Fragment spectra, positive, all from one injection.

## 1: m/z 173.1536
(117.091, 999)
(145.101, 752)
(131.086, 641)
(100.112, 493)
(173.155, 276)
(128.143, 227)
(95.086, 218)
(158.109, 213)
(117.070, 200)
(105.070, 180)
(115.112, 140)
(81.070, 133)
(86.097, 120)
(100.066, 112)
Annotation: Mass differences fit C4H8 to 117.091. Fragments with one fitting formula: 128.143 C8H18N+, 117.091 C6H13O2+, 115.112 C7H15O+, 100.112 C6H14N+. No confident formula. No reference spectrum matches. Retention time: 494 s.

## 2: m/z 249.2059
(187.134, 999) C10H19O3+
(188.137, 600)
(117.091, 359) C6H13O2+
(143.079, 152)
(173.154, 100) C10H21O2+
(144.083, 87)
(231.137, 84)
(101.096, 81) C6H13O+
(189.141, 79)
(142.077, 78)
(115.112, 69) C7H15O+
(191.107, 66)
(107.086, 52) C8H11+
(100.066, 48)
Annotation: Best ion formula, uncertain: C13H29O4+. Retention time: 484 s.

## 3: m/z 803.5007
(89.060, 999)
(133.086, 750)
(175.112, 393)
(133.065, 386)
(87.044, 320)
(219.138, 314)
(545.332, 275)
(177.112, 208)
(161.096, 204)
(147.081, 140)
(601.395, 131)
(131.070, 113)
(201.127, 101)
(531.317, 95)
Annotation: Fragments with one fitting formula: 133.086 C6H13O3+, 131.070 C6H11O3+, 89.060 C4H9O2+, 87.044 C4H7O2+. Often a marker: 133.086 (polyethylene glycol unit), 89.060 (polyethylene glycol unit); isomers are possible. No confident formula. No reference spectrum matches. Retention time: 485 s.

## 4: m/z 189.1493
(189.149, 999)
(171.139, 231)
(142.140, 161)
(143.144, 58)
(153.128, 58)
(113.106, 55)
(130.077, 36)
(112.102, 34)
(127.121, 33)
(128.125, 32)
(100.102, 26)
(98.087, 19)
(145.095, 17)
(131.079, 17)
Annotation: C10H21O3+; most likely C10H20O3 as [M+H]+. No structure assigned. Retention time: 481 s.

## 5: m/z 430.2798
(395.244, 999) C22H35O6+
(143.107, 430) C8H15O2+
(289.180, 416)
(245.154, 325)
(161.096, 268) C11H13O+
(89.060, 251) C4H9O2+
(227.144, 225) C16H19O+
(121.065, 187) C8H9O+
(307.191, 186)
(97.101, 170) C7H13+
(165.091, 140) C10H13O2+
(189.091, 117) C12H13O2+
(192.139, 115) C12H18NO+
(187.112, 110) C13H15O+
Annotation: C22H40NO7+; most likely C22H36O7 as [M+NH4]+. No structure assigned. Retention time: 492 s.

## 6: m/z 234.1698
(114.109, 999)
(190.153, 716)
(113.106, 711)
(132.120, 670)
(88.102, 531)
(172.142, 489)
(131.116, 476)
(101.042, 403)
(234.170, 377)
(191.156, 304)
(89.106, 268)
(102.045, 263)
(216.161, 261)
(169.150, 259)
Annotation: Best ion formula, uncertain: C11H24NO4+. Some main peaks are unassigned, so the spectrum may be mixed. Retention time: 506 s.

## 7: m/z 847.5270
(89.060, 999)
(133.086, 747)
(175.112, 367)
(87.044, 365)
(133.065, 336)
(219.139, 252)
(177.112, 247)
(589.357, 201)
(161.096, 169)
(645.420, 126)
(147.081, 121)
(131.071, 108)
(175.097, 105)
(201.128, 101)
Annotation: Fragments with one fitting formula: 133.086 C6H13O3+, 131.071 C6H11O3+, 89.060 C4H9O2+, 87.044 C4H7O2+. Often a marker: 133.086 (polyethylene glycol unit), 89.060 (polyethylene glycol unit); isomers are possible. No confident formula. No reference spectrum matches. Retention time: 491 s.

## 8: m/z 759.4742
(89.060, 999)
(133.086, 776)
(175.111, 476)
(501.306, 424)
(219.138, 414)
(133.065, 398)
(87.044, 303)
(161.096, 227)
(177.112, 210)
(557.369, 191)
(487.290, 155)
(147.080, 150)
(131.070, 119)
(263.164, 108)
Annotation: Fragments with one fitting formula: 133.086 C6H13O3+, 131.070 C6H11O3+, 89.060 C4H9O2+, 87.044 C4H7O2+. Often a marker: 133.086 (polyethylene glycol unit), 89.060 (polyethylene glycol unit); isomers are possible. No confident formula. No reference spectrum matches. Retention time: 481 s.

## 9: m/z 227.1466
(227.147, 999) C13H23OS+ (precursor)
(100.112, 270)
(177.164, 121) C13H21+
(95.086, 89) C7H11+
(209.167, 75)
(121.101, 69) C9H13+
(107.086, 60) C8H11+
(81.070, 59) C6H9+
(135.117, 43) C10H15+
(109.101, 42) C8H13+
(95.049, 35) C6H7O+
(151.112, 31) C10H15O+
(93.070, 28) C7H9+
(149.096, 24) C10H13O+
Annotation: C13H23OS+; most likely C13H22OS as [M+H]+. No structure assigned. This scan alone may not settle the call. Retention time: 510 s.

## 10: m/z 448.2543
(117.055, 999) C5H9O3+ (*CCOCC(=O)OC)
(121.065, 592) C8H9O+ (*CCOc1ccccc1)
(165.091, 255) C10H13O2+ (*CCOCCOc1ccccc1)
(93.070, 100) C7H9+
(161.081, 96) C7H13O4+ (*CCOCCOCC(=O)OC)
(209.117, 91) C12H17O3+ (*CCOCCOCCOc1ccccc1)
(89.060, 64) C4H9O2+
(87.044, 55) C4H7O2+
(448.255, 54) C21H38NO9+ (precursor)
(147.081, 41) C10H11O+
(133.086, 36)
(91.054, 36)
(95.049, 35)
(135.081, 30)
Annotation: Likely COC(=O)COCCOCCOCCOCCOCCOCCOc1ccccc1 (C21H34O9, [M+NH4]+). Retention time: 483 s.
Candidates for C21H34O9 [M+NH4]+, with the chance of each: 0.72 COC(=O)COCCOCCOCCOCCOCCOCCOc1ccccc1; 0.28 not listed

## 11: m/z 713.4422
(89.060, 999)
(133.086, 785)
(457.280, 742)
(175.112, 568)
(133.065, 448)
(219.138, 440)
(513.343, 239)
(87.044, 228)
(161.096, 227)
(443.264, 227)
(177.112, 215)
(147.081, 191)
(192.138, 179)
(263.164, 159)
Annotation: Fragments with one fitting formula: 133.086 C6H13O3+, 89.060 C4H9O2+, 87.044 C4H7O2+. Often a marker: 133.086 (polyethylene glycol unit), 89.060 (polyethylene glycol unit); isomers are possible. No confident formula. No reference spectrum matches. Retention time: 477 s.

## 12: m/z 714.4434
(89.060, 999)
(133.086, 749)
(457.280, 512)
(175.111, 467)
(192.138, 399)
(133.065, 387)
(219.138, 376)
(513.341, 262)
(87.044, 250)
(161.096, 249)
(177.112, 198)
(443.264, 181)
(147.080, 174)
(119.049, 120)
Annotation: Tentative formulas, best first: C37H64NO12+ (100% of fragment height). If right, neutral C37H60O12, [M+NH4]+. Assuming C37H64NO12+: assigned ions: 513.341 C28H49O8+, 457.280 C24H41O8+, 443.264 C23H39O8+, 219.138 C14H19O2+, 192.138 C12H18NO+, 177.112 C8H17O4+, 175.111 C12H15O+, 161.096 C11H13O+, 147.080 C10H11O+, 133.086 C6H13O3+, 133.065 C9H9O+, 119.049 C8H7O+, 89.060 C4H9O2+, 87.044 C4H7O2+. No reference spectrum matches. Retention time: 479 s.

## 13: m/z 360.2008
(117.055, 999) C5H9O3+ (*CCOCC(=O)OC)
(121.065, 468) C8H9O+ (*CCOc1ccccc1)
(165.091, 149) C10H13O2+ (*CCOCCOc1ccccc1)
(93.070, 83) C7H9+
(209.117, 73) C12H17O3+ (*CCOCCOCCOc1ccccc1)
(87.044, 52) C4H7O2+
(161.081, 50) C7H13O4+ (*CCOCCOCC(=O)OC)
(135.081, 44) C9H11O+
(147.081, 30)
(91.054, 29)
(95.049, 27)
(197.118, 24)
(149.097, 24)
Annotation: Likely COC(=O)COCCOCCOCCOCCOc1ccccc1 (C17H26O7, [M+NH4]+). Retention time: 477 s.
Candidates for C17H26O7 [M+NH4]+, with the chance of each: 0.72 COC(=O)COCCOCCOCCOCCOc1ccccc1; 0.28 not listed

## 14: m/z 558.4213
(117.091, 999) C6H13O2+
(175.133, 434) C9H19O3+
(233.175, 187) C12H25O4+
(115.075, 147) C6H11O2+
(87.044, 115) C4H7O2+
(99.081, 49) C6H11O+
(89.060, 48) C4H9O2+
(291.217, 44) C15H31O5+
(101.096, 40) C6H13O+
(541.395, 37)
(133.086, 35)
(131.070, 29)
(97.065, 28)
(99.044, 26)
Annotation: [M+NH4]+ of C27H56O10; best candidate, uncertain: PPG (9), CC(O)COC(C)COC(C)COC(C)COC(C)COC(C)COC(C)COC(C)COC(C)CO. Retention time: 518 s.
Candidates for C27H56O10 [M+NH4]+, with the chance of each: 0.66 PPG (9), CC(O)COC(C)COC(C)COC(C)COC(C)COC(C)COC(C)COC(C)COC(C)CO; 0.34 not listed

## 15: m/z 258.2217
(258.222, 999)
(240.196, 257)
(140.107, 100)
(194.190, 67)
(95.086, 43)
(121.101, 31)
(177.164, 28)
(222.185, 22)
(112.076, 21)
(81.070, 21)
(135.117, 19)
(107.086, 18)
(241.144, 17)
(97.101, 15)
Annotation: Fragments with one fitting formula: 135.117 C10H15+, 121.101 C9H13+, 107.086 C8H11+, 97.101 C7H13+, 95.086 C7H11+, 81.070 C6H9+. No confident formula. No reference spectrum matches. Retention time: 491 s.

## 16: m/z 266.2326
(173.154, 999) C10H21O2+ (*C(C)COC(C)COCCCC)
(115.112, 810) C7H15O+ (*C(C)COCCCC)
(249.206, 625) C13H29O4+
(117.091, 362) C6H13O2+ (*CC(C)OCC(C)O)
(97.101, 80) C7H13+
(234.149, 64)
(101.096, 46) C6H13O+
Annotation: Likely Tri(propylene glycol) butyl ether, CCCCOCC(C)OCC(C)OCC(C)O (C13H28O4, [M+NH4]+). Retention time: 495 s.
Candidates for C13H28O4 [M+NH4]+, with the chance of each: 0.71 Tri(propylene glycol) butyl ether, CCCCOCC(C)OCC(C)OCC(C)O; 0.08 3-[3-(3-butoxypropoxy)propoxy]propan-1-ol, CCCCOCCCOCCCOCCCO; 0.21 not listed

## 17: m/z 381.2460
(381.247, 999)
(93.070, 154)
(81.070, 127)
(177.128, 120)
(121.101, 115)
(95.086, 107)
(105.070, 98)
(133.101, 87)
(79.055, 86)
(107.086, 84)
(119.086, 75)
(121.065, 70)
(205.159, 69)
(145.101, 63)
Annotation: Tentative formulas, best first: C22H37O3S+ (100% of fragment height). Assuming C22H37O3S+: assigned ions: 205.159 C14H21O+, 177.128 C12H17O+, 145.101 C11H13+, 133.101 C10H13+, 121.101 C9H13+, 121.065 C8H9O+, 119.086 C9H11+, 107.086 C8H11+, 105.070 C8H9+, 95.086 C7H11+, 93.070 C7H9+, 81.070 C6H9+, 79.055 C6H7+. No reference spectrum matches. Retention time: 500 s.

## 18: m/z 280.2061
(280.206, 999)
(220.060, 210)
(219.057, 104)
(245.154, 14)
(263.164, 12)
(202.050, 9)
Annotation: Best ion formula, uncertain: C20H26N+. This scan alone may not settle the call. Retention time: 510 s.

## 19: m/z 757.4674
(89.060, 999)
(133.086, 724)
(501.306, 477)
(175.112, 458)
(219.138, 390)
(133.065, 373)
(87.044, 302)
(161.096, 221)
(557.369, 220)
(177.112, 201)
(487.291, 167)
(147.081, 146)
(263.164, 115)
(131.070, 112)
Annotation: Fragments with one fitting formula: 133.086 C6H13O3+, 131.070 C6H11O3+, 89.060 C4H9O2+, 87.044 C4H7O2+. Often a marker: 133.086 (polyethylene glycol unit), 89.060 (polyethylene glycol unit); isomers are possible. Tentative formulas, best first: C40H70O11P+ (100% of fragment height). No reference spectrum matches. Retention time: 482 s.

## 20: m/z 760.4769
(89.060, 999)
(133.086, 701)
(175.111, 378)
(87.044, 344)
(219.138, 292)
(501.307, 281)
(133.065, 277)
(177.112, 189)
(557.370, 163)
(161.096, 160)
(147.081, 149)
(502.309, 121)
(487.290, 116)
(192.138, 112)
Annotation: Fragments with one fitting formula: 133.086 C6H13O3+, 89.060 C4H9O2+, 87.044 C4H7O2+. Often a marker: 133.086 (polyethylene glycol unit), 89.060 (polyethylene glycol unit); isomers are possible. No confident formula. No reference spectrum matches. Retention time: 486 s.

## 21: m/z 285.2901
(240.232, 999) C15H30NO+
(285.290, 523) C17H37N2O+ (precursor)
(95.086, 25)
(183.174, 23)
(86.096, 23)
(109.101, 22)
Annotation: Likely N-[3-(Dimethylamino)propyl]dodecanamide, CCCCCCCCCCCC(=O)NCCCN(C)C or a close isomer (C17H36N2O, [M+H]+). Likely class: Fatty Acyls. Retention time: 509 s.
Candidates for C17H36N2O [M+H]+, with the chance of each: 0.89 N-[3-(Dimethylamino)propyl]dodecanamide, CCCCCCCCCCCC(=O)NCCCN(C)C; 0.11 not listed

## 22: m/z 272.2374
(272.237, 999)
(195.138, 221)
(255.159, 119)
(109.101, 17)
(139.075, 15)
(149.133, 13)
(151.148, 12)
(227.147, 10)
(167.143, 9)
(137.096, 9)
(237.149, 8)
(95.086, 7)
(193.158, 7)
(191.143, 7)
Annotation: Fragments with one fitting formula: 151.148 C11H19+, 149.133 C11H17+, 109.101 C8H13+. No confident formula. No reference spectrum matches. Retention time: 513 s.

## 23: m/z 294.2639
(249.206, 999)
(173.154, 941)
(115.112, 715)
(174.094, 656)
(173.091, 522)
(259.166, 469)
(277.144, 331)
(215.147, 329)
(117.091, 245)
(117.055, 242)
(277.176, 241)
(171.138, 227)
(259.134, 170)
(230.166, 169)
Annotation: Best ion formula, uncertain: C15H36NO4+. This scan alone may not settle the call. Retention time: 495 s.

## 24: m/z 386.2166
(224.165, 999) C13H22NO2+
(206.154, 732) C13H20NO+
(351.217, 571)
(143.107, 157) C8H15O2+
(245.154, 140) C16H21O2+
(289.180, 132) C18H25O3+
(193.142, 129)
(194.145, 115)
(164.107, 113) C10H14NO+
(161.096, 107) C11H13O+
(227.144, 95) C16H19O+
(294.171, 92) C16H24NO4+
(333.206, 85)
(97.101, 66) C7H13+
Annotation: C19H32NO7+; most likely C19H31NO7 as [M+H]+. No structure assigned. This scan alone may not settle the call. Retention time: 485 s.

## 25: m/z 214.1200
(214.120, 999) C12H17NNaO+ (precursor)
(121.101, 158) C9H13+
(161.132, 155) C12H17+
(95.086, 147) C7H11+
(186.091, 122)
(109.101, 103) C8H13+
(81.070, 96) C6H9+
(93.057, 91) C6H7N+•
(171.148, 77)
(142.131, 69)
(100.112, 65) C6H14N+
(93.070, 56) C7H9+
(105.070, 55) C8H9+
(179.143, 53)
Annotation: Best ion formula, uncertain: C12H17NNaO+. Retention time: 481 s.

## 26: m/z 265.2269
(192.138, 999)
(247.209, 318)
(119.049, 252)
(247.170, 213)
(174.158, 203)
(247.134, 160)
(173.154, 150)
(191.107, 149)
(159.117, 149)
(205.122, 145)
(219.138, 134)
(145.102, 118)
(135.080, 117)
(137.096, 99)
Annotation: Fragments with one fitting formula: 137.096 C9H13O+, 135.080 C9H11O+. No confident formula. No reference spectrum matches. Retention time: 483 s.

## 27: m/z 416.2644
(89.060, 999) C4H9O2+
(121.065, 764) C8H9O+
(271.154, 662) C14H23O5+
(133.086, 511) C6H13O3+
(111.117, 430) C8H15+
(165.091, 404) C10H13O2+
(129.127, 389) C8H17O+
(275.201, 377) C18H27O2+
(161.096, 326) C11H13O+
(175.112, 320) C12H15O+
(381.264, 288)
(133.065, 232) C9H9O+
(231.175, 208)
(177.112, 142) C8H17O4+
Annotation: C21H38NO7+; most likely C21H34O7 as [M+NH4]+. No structure assigned. Retention time: 515 s.

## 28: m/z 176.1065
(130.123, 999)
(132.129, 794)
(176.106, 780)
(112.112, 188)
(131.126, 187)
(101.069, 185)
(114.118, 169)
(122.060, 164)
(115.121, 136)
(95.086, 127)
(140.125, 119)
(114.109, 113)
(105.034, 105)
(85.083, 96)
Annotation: Best ion formula, uncertain: C11H14NO+. This scan alone may not settle the call. Some main peaks are unassigned, so the spectrum may be mixed. Retention time: 479 s.

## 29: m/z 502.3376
(87.044, 999) C4H7O2+
(89.060, 466) C4H9O2+
(133.065, 325) C9H9O+
(175.112, 310) C12H15O+
(502.340, 267) C26H48NO8+ (precursor)
(133.086, 258) C6H13O3+
(219.139, 216) C14H19O2+
(161.096, 216) C11H13O+
(173.096, 190) C12H13O+
(284.238, 165)
(147.081, 157) C10H11O+
(189.128, 148) C13H17O+
(121.065, 139) C8H9O+
(199.112, 129) C14H15O+
Annotation: C26H48NO8+; most likely C26H44O8 as [M+NH4]+. No structure assigned. Retention time: 517 s.

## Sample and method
Source given for the study: environmental samples
Mass spectrometer: Q Exactive
Study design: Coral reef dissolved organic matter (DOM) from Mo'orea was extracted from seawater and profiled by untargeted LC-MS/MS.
Setting: coral reef, Mo'orea
Method: Q Exactive LC-MS/MS, PPL extract
Material: seawater DOM (PPL extract)
Project: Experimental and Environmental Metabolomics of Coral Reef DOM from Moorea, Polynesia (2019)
